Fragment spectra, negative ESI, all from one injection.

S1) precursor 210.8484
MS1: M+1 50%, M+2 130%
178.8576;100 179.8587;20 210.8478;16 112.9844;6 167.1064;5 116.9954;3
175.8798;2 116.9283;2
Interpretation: Likely inorganic or metal-containing ion. Retention 34.2 min. Energy setting: 21.5.

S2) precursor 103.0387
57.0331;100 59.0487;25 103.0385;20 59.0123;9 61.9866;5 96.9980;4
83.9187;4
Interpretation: Losses from the precursor: CO2 to 59.0487, CH2O2 to 57.0331. Retention 34.1 min. Energy setting: 21.5.

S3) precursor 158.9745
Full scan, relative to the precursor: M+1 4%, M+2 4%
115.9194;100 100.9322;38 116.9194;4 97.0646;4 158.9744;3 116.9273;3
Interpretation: Likely inorganic or metal-containing ion. Retention 34.1 min. Energy setting: 21.5.

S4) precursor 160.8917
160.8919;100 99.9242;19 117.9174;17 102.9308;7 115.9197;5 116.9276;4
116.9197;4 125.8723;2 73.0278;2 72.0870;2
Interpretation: Likely inorganic or metal-containing ion. The spectrum may be mixed. Retention 34.1 min. Energy setting: 21.5.

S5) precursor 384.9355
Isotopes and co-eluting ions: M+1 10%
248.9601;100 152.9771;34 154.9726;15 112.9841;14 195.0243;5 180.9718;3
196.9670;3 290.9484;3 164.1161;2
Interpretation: Likely inorganic or metal-containing ion. Retention 34.2 min. Energy setting: 21.5.

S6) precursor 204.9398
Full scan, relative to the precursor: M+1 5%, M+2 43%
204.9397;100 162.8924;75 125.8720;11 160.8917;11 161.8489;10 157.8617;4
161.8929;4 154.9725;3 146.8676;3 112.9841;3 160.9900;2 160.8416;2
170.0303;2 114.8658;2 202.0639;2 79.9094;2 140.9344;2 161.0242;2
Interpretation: Likely inorganic or metal-containing ion. Retention 34.2 min. Energy setting: 21.5.

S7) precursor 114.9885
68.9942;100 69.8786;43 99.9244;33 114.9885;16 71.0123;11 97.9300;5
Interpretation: Likely inorganic or metal-containing ion. A better scan would help confirm this. Retention 34.2 min. Energy setting: 21.5.

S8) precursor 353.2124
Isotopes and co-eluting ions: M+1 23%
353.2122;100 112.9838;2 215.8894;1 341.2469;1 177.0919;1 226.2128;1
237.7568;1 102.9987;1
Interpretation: The ion is C23H29O3-. A better scan would help confirm this. Retention 34.1 min. Energy setting: 21.5.

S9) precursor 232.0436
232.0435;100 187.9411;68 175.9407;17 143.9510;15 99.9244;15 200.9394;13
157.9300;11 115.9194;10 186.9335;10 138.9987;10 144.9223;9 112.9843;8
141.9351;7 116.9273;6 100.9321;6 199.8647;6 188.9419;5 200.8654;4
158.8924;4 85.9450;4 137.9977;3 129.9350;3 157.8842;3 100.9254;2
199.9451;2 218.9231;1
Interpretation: Likely inorganic or metal-containing ion. The spectrum may be mixed. Retention 34.2 min. Energy setting: 21.5.

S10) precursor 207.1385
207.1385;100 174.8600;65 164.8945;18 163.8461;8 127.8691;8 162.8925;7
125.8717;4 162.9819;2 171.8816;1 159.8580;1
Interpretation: Likely inorganic or metal-containing ion. The spectrum may be mixed. Retention 34.1 min. Energy setting: 21.5.

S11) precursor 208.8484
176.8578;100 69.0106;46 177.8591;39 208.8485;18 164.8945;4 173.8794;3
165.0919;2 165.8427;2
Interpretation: Likely inorganic or metal-containing ion. Retention 34.1 min. Energy setting: 21.5.

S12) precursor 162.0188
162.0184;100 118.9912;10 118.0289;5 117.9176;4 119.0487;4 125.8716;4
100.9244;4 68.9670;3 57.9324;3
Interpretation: Likely inorganic or metal-containing ion. A better scan would help confirm this. The spectrum may be mixed. Retention 34.2 min. Energy setting: 21.5.

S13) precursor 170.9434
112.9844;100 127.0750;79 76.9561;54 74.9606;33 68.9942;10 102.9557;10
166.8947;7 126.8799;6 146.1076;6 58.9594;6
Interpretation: Likely inorganic or metal-containing ion. The spectrum may be mixed. Retention 34.1 min. Energy setting: 21.5.

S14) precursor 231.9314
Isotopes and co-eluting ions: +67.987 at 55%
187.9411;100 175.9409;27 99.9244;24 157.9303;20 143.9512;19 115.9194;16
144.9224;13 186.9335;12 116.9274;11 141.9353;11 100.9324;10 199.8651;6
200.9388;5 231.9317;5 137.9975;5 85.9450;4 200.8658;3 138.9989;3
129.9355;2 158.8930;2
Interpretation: Likely inorganic or metal-containing ion. Retention 34.1 min. Energy setting: 21.5.

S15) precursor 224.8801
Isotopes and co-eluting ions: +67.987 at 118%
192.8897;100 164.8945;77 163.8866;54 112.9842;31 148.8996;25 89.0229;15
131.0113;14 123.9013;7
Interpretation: Likely inorganic or metal-containing ion. Retention 34.1 min. Energy setting: 21.5.

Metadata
Source: Solanum lycopersicum
Mass spectrometer: Thermo Q Exactive Plus Orbitrap
Run details: strain: Moneymaker; material: roots; method: C30 reversed phase, negative mode; extract: isopropanol/chloroform/methanol lipid extraction; treatment: control (no waterlogging); chromatography: Reversed phase; Thermo Accucore C30 (150 x 2.1mm,2.6um)
Title: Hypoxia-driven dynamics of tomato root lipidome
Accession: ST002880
